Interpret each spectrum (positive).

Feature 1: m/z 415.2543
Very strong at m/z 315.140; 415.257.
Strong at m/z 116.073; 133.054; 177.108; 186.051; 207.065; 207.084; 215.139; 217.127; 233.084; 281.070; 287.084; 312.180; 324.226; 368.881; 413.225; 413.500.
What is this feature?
Composition C18H39O10+; not identified further. This scan alone may not settle the call. Much of the strong signal is not assigned to this ion. RT = 157 s

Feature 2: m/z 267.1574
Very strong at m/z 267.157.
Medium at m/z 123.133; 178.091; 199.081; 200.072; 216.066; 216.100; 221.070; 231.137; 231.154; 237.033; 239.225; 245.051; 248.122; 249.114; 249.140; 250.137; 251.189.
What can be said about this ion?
Ion formula probably C13H24NaO4+. This scan alone may not settle the call. RT = 167 s

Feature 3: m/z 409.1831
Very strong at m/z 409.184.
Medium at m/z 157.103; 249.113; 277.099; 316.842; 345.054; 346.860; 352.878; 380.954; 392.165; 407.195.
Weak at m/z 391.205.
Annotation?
Ion formula probably C16H34KO9+. Another ion of the same compound would help confirm this. RT = 142 s

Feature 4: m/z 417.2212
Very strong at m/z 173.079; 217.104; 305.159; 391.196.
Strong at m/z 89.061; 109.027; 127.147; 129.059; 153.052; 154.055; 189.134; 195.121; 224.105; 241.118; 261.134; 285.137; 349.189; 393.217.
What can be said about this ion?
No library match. Formula: undetermined. Fragments with one fitting formula: 127.147 C9H19+, 89.061 C4H9O2+. Often a marker: 89.061 (polyethylene glycol unit); isomers are possible. RT = 181 s

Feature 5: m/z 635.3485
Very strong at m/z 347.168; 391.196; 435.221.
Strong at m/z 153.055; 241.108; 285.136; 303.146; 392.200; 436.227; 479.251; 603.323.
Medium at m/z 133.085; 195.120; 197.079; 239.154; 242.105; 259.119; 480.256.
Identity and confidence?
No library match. Formula: undetermined. Mass differences fit CH4O to 603.323. RT = 163 s

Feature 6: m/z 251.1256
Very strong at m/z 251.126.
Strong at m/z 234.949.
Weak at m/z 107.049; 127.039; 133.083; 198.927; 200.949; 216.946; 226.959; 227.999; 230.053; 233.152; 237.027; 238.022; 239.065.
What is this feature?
Ion formula probably C12H20NaO4+. This scan alone may not settle the call. RT = 141 s

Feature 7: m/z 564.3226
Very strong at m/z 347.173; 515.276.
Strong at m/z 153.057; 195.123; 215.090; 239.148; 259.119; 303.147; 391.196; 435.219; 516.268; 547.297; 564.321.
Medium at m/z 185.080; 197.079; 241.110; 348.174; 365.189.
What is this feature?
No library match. Candidate ion formulas, none certain: C29H46N3O8+ 0.11. Mass differences fit NH3 to 547.297. RT = 153 s

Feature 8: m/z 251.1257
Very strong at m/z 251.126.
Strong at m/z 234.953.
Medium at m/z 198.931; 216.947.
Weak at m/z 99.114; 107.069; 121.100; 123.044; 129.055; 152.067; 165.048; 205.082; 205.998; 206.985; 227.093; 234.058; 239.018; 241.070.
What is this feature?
Ion formula probably C12H20NaO4+. This scan alone may not settle the call. RT = 140 s

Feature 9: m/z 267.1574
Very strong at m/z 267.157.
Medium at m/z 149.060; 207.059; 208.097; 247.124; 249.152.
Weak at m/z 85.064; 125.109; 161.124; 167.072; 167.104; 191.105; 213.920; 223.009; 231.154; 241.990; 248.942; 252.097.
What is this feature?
Composition C13H24NaO4+; not identified further. This scan alone may not settle the call. RT = 157 s

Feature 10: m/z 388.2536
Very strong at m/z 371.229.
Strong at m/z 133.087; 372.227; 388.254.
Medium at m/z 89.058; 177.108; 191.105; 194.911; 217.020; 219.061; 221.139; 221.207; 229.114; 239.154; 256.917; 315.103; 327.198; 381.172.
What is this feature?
Ion formula probably C16H38NO9+. Another ion of the same compound would help confirm this. RT = 150 s.
Peak formulas, by exact mass: 388.254: C16H38NO9+ precursor; 372.227: C15H34NO9+ (loss of CH4); 371.229: C16H35O9+ (loss of NH3); 327.198: C14H31O8+ (loss of C2H7NO); 191.105: C12H15O2+ (loss of C4H23NO7); 133.087: C6H13O3+; 89.058: C4H9O2+

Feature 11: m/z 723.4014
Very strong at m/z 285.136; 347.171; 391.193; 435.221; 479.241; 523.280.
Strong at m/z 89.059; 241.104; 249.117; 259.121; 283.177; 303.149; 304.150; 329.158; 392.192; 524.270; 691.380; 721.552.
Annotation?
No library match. Formula: undetermined. Mass differences fit CH4O to 691.380. Fragments with one fitting formula: 89.059 C4H9O2+. Often a marker: 89.059 (polyethylene glycol unit); isomers are possible. RT = 172 s

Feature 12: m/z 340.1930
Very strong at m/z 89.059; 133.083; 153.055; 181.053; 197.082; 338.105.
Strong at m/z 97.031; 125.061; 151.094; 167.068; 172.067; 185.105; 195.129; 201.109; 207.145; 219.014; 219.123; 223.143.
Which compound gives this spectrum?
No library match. Formula: undetermined. Fragments with one fitting formula: 125.061 C7H9O2+, 89.059 C4H9O2+. Often a marker: 89.059 (polyethylene glycol unit); isomers are possible. RT = 171 s

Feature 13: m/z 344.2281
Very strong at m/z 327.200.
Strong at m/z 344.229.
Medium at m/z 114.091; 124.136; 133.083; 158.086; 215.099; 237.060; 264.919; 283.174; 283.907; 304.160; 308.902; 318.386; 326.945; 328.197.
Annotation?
heptaethylene glycol, OCCOCCOCCOCCOCCOCCOCCO; C14H30O8, [M+NH4]+. No standard was run. Likely class: Organooxygen compounds. This scan alone may not settle the call. RT = 141 s.
Candidates for C14H30O8 [M+NH4]+, with the chance of each: heptaethylene glycol, OCCOCCOCCOCCOCCOCCOCCO 91%; something else 9%
Peak formulas, by exact mass: 344.229: C14H34NO8+ precursor; 328.197: C13H30NO8+ (loss of CH4); 327.200: C14H31O8+ (loss of NH3); 283.174: C12H27O7+ (loss of C2H7NO)

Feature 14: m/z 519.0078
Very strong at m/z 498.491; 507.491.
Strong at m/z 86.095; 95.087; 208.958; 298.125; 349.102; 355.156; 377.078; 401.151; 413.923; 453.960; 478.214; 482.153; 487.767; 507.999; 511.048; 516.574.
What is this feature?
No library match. Formula: undetermined. Fragments with one fitting formula: 95.087 C7H11+, 86.095 C5H12N+. Often a marker: 86.095 (leucine or isoleucine immonium); isomers are possible. RT = 184 s

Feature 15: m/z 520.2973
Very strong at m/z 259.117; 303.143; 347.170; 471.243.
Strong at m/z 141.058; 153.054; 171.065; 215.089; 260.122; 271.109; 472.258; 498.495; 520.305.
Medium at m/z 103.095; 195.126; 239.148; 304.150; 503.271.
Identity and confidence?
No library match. Formula: undetermined. Mass differences fit NH3 to 503.271. RT = 144 s

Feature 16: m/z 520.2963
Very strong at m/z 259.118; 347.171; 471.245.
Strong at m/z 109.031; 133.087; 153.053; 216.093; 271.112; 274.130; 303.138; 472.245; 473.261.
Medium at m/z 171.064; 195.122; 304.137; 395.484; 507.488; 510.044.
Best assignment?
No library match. Formula: undetermined. RT = 143 s

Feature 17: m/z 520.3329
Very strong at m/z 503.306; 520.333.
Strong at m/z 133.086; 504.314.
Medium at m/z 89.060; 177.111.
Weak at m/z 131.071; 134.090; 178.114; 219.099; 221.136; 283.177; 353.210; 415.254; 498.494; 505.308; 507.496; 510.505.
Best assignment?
[M+NH4]+ of C22H46O12, probably undecaethylene glycol, OCCOCCOCCOCCOCCOCCOCCOCCOCCOCCOCCO. Likely class: Organooxygen compounds. RT = 166 s.
Candidates for C22H46O12 [M+NH4]+, with the chance of each: undecaethylene glycol, OCCOCCOCCOCCOCCOCCOCCOCCOCCOCCOCCO 84%; something else 16%
Peak formulas, by exact mass: 520.333: C22H50NO12+ precursor; 503.306: C22H47O12+ (loss of NH3); 177.111: C8H17O4+; 133.086: C6H13O3+; 131.071: C6H11O3+; 89.060: C4H9O2+

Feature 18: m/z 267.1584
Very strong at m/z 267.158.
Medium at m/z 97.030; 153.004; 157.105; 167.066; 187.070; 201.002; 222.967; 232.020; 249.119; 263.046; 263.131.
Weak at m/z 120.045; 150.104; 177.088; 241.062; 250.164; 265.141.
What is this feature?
Ion formula probably C13H24NaO4+. This scan alone may not settle the call. RT = 169 s

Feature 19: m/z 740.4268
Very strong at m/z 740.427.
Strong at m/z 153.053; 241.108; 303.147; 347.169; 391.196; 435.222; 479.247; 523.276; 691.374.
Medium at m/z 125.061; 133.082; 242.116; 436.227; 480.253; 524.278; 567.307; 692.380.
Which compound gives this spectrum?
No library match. Candidate ion formulas, none certain: C38H62NO13+ 0.09. RT = 171 s

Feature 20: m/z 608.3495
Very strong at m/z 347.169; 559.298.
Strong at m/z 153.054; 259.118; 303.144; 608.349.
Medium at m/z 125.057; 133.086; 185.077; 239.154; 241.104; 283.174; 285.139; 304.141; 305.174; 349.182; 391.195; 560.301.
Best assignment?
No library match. Candidate ion formulas, none certain: C31H50N3O9+ 0.10. RT = 160 s

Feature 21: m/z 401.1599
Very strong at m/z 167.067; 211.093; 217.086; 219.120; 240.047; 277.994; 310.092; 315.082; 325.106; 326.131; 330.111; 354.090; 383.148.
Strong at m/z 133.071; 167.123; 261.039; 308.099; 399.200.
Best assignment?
Ion formula probably C22H25O7+. This scan alone may not settle the call. Much of the strong signal is not assigned to this ion. RT = 186 s

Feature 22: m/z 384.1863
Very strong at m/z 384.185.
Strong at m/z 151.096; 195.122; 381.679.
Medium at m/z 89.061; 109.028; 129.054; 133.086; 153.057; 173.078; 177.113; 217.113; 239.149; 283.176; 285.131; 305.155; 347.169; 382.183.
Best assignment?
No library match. Formula: undetermined. Fragments with one fitting formula: 89.061 C4H9O2+. Often a marker: 89.061 (polyethylene glycol unit); isomers are possible. RT = 174 s

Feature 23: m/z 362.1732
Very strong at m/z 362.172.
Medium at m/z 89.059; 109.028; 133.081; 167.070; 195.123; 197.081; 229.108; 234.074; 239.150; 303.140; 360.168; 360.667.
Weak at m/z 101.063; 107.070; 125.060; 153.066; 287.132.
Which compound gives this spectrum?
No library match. Formula: undetermined. Fragments with one fitting formula: 107.070 C4H11O3+, 89.059 C4H9O2+. Often a marker: 89.059 (polyethylene glycol unit); isomers are possible. RT = 169 s

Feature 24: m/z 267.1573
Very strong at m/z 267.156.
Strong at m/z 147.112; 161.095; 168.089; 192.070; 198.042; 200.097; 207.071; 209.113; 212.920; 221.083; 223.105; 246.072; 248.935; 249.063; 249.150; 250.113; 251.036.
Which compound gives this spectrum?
Composition C13H24NaO4+; not identified further. This scan alone may not settle the call. Much of the strong signal is not assigned to this ion. RT = 159 s

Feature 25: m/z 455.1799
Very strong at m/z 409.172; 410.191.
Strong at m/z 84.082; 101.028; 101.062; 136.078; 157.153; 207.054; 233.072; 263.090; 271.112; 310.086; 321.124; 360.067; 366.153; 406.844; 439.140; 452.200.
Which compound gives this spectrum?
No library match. Formula: undetermined. Mass differences fit CH2O2 to 409.172. Fragments with one fitting formula: 101.062 C5H9O2+, 84.082 C5H10N+. Often a marker: 84.082 (lysine or pipecolate immonium); isomers are possible. RT = 149 s

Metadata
Sample origin: Homo sapiens
MS platform: maXis
Sample metadata: method: C18 reverse phase, ESI positive, maXis; extract: ethanol-water 1:1; clinical group: healthy; material: facial skin swab
Title: Shiseido skin samples
Tags: skin, beauty products
